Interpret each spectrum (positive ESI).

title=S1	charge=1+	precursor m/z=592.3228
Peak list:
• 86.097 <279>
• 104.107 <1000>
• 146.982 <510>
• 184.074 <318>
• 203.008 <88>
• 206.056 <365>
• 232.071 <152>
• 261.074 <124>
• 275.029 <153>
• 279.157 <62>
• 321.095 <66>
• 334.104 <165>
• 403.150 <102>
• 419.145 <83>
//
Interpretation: Low-mass fragments fit 104.107 C5H14NO+, 86.097 C5H12N+. Often a marker: 104.107 (choline); isomers are possible. Formula candidates: C26H52NNaO10P+ (score 0.13, explains 100%). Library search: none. RT = 323 s

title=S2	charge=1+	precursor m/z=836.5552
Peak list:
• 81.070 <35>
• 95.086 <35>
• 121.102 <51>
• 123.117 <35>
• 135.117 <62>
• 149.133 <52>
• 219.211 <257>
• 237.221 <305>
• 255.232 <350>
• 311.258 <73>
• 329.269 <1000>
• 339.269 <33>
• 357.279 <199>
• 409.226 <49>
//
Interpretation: Low-mass fragments fit 149.133 C11H17+, 135.117 C10H15+, 121.102 C9H13+. No confident formula. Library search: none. RT = 327 s

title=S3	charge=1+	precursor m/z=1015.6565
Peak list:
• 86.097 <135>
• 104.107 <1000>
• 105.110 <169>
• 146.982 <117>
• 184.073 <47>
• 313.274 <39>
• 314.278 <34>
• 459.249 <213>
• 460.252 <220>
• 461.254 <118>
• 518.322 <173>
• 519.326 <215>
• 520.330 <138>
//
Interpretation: Ion formula probably C48H100N2NaO14P2+. What was isolated is the M+2 isotope of that ion. RT = 354 s

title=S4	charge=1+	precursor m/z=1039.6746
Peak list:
• 86.097 <213> [C5H12N+]
• 104.107 <1000> [C5H14NO+]
• 146.982 <533>
• 313.274 <73> [C19H37O3+]
• 339.290 <141> [C21H39O3+]
• 459.249 <429>
• 485.264 <235>
• 518.322 <319>
• 544.337 <339>
//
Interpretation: Probably LPC 18:2, C26H50NO7P, as [2M+H]+. This ion alone may not settle the call. RT = 360 s

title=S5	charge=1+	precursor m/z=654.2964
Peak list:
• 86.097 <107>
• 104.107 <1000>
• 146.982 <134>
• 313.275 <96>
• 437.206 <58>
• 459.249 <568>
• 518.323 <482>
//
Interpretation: Low-mass fragments fit 104.107 C5H14NO+, 86.097 C5H12N+. Often a marker: 104.107 (choline); isomers are possible. No confident formula. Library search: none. RT = 360 s

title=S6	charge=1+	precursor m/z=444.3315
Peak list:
• 87.044 <49> [C4H7O2+]
• 89.060 <564>
• 93.070 <85> [C7H9+]
• 121.065 <525> [C8H9O+]
• 133.086 <364>
• 147.081 <112> [C10H11O+]
• 165.091 <413> [C10H13O2+]
• 177.112 <62>
• 209.118 <121> [C12H17O3+]
• 233.190 <146> [C16H25O+]
• 277.216 <235>
• 315.181 <1000> [C16H27O6+]
• 427.307 <291> [C24H43O6+]
• 444.333 <59> [C24H46NO6+ (precursor)]
//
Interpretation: [M+NH4]+ of C24H42O6, probably CC(C)(C)CC(C)(C)c1ccc(OCCOCCOCCOCCOCCO)cc1. RT = 373 s.
Ranked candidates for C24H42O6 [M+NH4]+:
- CC(C)(C)CC(C)(C)c1ccc(OCCOCCOCCOCCOCCO)cc1 (76%)
- none of these (24%)

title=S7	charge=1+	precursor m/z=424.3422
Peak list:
• 81.070 <56> [C6H9+]
• 89.060 <137>
• 133.086 <70>
• 135.117 <81> [C10H15+]
• 149.133 <48> [C11H17+]
• 161.133 <58> [C12H17+]
• 215.180 <70> [C16H23+]
• 229.195 <49> [C17H25+]
• 235.170 <56> [C15H23O2+]
• 239.149 <84>
• 243.211 <49>
• 321.258 <74> [C24H33+]
• 339.269 <122> [C24H35O+]
• 371.295 <1000> [C25H39O2+]
//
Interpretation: [M+NH4]+ of C25H42O4; probably Methyl Deoxycholate, COC(=O)CCC(C)C1CCC2C3CCC4CC(O)CCC4(C)C3CC(O)C12C or a near isomer. RT = 405 s.
Ranked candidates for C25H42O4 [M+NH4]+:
- Methyl Deoxycholate, COC(=O)CCC(C)C1CCC2C3CCC4CC(O)CCC4(C)C3CC(O)C12C (38%)
- COC(=O)CCC(C)C1CCC2C3C(O)CC4CC(O)CCC4(C)C3CCC12C (8%)
- COC(=O)CCC(C)C1CCC2C3CC(O)C4CC(O)CCC4(C)C3CCC12C (4%)
- COC(=O)CCC(C)C1CCC2C3CCC4CC(O)CCC4(C)C3C(O)CC12C (3%)
- none of these (47%)

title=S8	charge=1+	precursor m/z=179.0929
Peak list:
• 95.061 <235> [C5H7N2+]
• 96.056 <30>
• 97.040 <31>
• 97.076 <41> [C5H9N2+]
• 110.071 <74> [C5H8N3+]
• 111.092 <32>
• 120.056 <53> [C6H6N3+]
• 136.087 <81> [C7H10N3+]
• 137.082 <1000> [C6H9N4+]
• 138.067 <45> [C6H8N3O+]
• 138.103 <67>
• 161.083 <41> [C8H9N4+]
• 162.103 <57>
• 179.093 <248> [C8H11N4O+ (precursor)]
//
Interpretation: Likely formula C8H10N4O ([M+H]+, ion C8H11N4O+). RT = 446 s

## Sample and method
Source: Mus musculus
Mass spectrometer: Q Exactive
Material: feces
Project: IHCair BSH mouse fecal QE
Tags: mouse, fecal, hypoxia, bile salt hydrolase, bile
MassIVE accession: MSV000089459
